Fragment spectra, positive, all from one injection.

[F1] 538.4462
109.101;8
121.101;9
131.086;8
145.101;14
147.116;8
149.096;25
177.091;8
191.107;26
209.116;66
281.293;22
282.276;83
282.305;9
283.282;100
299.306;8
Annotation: By mass alone: 149.096 C10H13O+, 147.116 C11H15+, 145.101 C11H13+, 109.101 C8H13+. Elutes at 8.4 min.

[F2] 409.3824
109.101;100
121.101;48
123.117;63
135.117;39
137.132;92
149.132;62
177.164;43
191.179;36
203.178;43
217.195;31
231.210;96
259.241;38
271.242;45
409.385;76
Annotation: By mass alone: 149.132 C11H17+, 137.132 C10H17+, 135.117 C10H15+, 123.117 C9H15+, 109.101 C8H13+. Elutes at 8.7 min.

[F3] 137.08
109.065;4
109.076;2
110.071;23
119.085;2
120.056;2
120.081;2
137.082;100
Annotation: Not annotated. Elutes at 8.9 min.

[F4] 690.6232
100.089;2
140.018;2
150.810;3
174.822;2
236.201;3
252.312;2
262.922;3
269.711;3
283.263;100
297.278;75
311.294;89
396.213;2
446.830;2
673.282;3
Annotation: Unassigned. Elutes at 9.2 min.

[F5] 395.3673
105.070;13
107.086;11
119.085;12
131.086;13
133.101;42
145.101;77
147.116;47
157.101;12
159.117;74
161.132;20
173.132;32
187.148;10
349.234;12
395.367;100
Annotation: By mass alone: 173.132 C13H17+, 161.132 C12H17+, 159.117 C12H15+, 157.101 C12H13+, 147.116 C11H15+, 145.101 C11H13+, 133.101 C10H13+, 131.086 C10H11+, 119.085 C9H11+, 107.086 C8H11+, 105.070 C8H9+. Elutes at 9.3 min.

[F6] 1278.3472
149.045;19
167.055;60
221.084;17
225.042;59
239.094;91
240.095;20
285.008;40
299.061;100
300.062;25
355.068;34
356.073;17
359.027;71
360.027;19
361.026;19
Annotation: Likely siloxane background ion. Confidence 0.95. Elutes at 9.4 min.

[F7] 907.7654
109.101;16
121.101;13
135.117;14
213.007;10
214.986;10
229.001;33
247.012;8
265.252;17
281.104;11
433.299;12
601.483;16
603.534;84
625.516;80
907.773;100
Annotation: By mass alone: 135.117 C10H15+, 109.101 C8H13+. Elutes at 9.4 min.

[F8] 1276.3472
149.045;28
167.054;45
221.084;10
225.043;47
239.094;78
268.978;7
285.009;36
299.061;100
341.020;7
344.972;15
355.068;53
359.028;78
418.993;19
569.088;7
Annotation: Likely siloxane background ion. Confidence 0.95. Elutes at 9.5 min.

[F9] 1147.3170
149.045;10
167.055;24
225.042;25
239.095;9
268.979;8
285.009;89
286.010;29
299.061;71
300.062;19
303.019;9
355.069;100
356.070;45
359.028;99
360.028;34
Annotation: Likely siloxane background ion. Confidence 0.95. Elutes at 9.6 min.

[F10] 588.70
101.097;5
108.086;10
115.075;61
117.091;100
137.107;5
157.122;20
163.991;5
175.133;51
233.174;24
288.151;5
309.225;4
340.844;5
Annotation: By mass alone: 157.122 C9H17O2+, 117.091 C6H13O2+, 115.075 C6H11O2+, 101.097 C6H13O+. Elutes at 9.7 min.

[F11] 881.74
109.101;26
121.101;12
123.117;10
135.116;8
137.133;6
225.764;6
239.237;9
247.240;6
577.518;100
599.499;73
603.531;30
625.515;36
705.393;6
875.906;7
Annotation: By mass alone: 135.116 C10H15+, 123.117 C9H15+, 109.101 C8H13+. Elutes at 9.8 min.

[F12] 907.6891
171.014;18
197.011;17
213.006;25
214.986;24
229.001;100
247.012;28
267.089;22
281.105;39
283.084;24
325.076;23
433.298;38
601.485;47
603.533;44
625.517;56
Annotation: Not annotated. Elutes at 9.9 min.

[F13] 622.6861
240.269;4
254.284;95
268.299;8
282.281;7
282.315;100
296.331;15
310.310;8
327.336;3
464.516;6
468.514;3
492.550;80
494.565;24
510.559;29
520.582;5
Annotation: Unassigned. Elutes at 10.0 min.

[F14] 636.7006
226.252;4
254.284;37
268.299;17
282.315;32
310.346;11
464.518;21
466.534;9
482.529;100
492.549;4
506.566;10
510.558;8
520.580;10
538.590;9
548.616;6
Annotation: No annotation. Elutes at 10.1 min.

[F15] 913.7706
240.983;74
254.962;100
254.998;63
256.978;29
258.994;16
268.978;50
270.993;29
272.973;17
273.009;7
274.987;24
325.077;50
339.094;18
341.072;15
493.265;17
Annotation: Best ion formula, uncertain: C57H102NO7+. What was isolated is the M+1 isotope of that ion. Elutes at 10.3 min.

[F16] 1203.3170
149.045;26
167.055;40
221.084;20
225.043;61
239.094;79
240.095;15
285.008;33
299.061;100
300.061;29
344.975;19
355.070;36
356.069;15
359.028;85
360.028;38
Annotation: Likely siloxane background ion. Confidence 0.95. Elutes at 10.4 min.

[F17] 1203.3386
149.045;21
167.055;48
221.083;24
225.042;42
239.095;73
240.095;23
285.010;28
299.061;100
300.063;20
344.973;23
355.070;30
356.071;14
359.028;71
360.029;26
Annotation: Likely siloxane background ion. Confidence 0.95. Elutes at 10.6 min.

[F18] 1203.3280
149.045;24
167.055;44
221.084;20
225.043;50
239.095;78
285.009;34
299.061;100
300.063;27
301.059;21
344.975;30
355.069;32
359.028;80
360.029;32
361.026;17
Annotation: Likely siloxane background ion. Confidence 0.95. Elutes at 11.0 min.

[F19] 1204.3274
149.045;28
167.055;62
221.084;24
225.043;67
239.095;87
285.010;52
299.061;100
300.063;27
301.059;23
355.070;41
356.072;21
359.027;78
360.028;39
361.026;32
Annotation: Likely siloxane background ion. Confidence 0.95. Elutes at 11.1 min.

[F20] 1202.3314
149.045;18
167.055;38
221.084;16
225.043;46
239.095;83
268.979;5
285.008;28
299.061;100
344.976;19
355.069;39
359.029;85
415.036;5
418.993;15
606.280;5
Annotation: Likely siloxane background ion. Confidence 0.95. Elutes at 11.2 min.

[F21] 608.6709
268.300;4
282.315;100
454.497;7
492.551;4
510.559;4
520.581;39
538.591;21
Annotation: Unknown. Elutes at 11.4 min.

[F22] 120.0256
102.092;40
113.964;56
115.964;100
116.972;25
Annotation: Likely inorganic or metal-containing ion. Confidence 0.80. Elutes at 11.5 min.

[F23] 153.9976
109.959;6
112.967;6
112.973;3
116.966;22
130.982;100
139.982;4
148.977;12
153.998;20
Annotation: Likely inorganic or metal-containing ion. Confidence 0.80. Elutes at 11.7 min.

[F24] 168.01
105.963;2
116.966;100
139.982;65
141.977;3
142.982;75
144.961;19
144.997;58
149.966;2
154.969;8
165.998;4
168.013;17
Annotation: Likely inorganic or metal-containing ion. Confidence 0.80. Elutes at 11.8 min.

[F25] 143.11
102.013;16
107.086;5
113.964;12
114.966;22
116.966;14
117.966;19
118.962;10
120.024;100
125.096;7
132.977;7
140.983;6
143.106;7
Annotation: No annotation. Elutes at 11.9 min.

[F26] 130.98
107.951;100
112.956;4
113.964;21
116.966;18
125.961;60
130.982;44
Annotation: Likely inorganic or metal-containing ion. Confidence 0.80. Elutes at 11.9 min.

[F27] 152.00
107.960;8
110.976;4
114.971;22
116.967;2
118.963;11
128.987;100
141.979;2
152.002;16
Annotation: Likely inorganic or metal-containing ion. Confidence 0.80. Elutes at 11.9 min.

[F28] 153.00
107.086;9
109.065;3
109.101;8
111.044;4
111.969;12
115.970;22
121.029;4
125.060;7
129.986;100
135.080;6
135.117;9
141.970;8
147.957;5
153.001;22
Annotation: No annotation. Elutes at 11.9 min.

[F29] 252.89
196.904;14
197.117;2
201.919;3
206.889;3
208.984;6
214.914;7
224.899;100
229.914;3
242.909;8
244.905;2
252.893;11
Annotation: Likely inorganic or metal-containing ion. Confidence 0.80. Elutes at 12.0 min.

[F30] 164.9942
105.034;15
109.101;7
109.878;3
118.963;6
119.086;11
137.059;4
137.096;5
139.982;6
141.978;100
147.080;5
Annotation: Likely inorganic or metal-containing ion. Confidence 0.80. Elutes at 12.0 min.

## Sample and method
The study covers: Homo sapiens, Felis catus
Mass spectrometer: qExactive
Sample: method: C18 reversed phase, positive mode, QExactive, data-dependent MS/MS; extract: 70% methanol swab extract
Data set: Fermentation Festival Samples GNPS
